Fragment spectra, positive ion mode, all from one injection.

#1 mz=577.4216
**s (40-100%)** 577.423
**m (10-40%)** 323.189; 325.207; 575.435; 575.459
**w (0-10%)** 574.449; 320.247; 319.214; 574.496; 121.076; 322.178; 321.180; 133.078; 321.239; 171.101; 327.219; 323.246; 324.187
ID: By mass alone: 121.076 C7H9N2+. tR 10.4 min.

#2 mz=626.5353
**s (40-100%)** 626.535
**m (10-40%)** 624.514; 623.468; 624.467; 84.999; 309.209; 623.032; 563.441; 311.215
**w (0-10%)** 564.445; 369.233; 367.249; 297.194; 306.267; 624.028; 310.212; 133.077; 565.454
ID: Unassigned. tR 10.5 min.

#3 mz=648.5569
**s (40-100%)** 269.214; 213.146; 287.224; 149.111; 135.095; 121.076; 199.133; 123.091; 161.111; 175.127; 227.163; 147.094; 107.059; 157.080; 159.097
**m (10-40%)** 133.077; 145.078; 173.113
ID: By mass alone: 123.091 C7H11N2+, 121.076 C7H9N2+. tR 10.9 min.

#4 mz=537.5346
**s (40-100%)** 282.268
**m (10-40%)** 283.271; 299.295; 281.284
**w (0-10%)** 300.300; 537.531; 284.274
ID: Candidate ion formulas, none certain: C34H69N2O2+ (71% of fragment height). tR 11.1 min.

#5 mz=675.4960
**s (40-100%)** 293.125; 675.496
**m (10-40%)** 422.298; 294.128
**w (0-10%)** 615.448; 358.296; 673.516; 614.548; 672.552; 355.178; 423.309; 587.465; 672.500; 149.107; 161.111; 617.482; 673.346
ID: Candidate ion formulas, none certain: C39H67N2O7+ (61% of fragment height). tR 11.7 min.

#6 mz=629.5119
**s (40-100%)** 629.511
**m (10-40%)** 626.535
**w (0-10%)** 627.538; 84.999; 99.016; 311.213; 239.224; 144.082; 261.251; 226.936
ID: Likely inorganic or metal-containing ion. tR 11.8 min.

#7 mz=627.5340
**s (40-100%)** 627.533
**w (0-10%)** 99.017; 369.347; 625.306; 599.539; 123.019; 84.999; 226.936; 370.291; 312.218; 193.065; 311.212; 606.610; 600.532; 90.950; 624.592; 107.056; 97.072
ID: Mass differences fit CO to 599.539. By mass alone: 123.019 C5H3N2O2+. tR 12.0 min.

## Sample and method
Organism or sample type: Sarcophyton glaucum
Acquired on: maXis
Method: C18 reverse phase, ESI positive, maXis
Material: soft coral, dried
Setting: marine, 5-30 m depth
Extract: dichloromethane-methanol (1:1)
Title: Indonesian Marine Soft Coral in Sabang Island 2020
Tags: Diterpenoid, Cembrane, Sabang Island
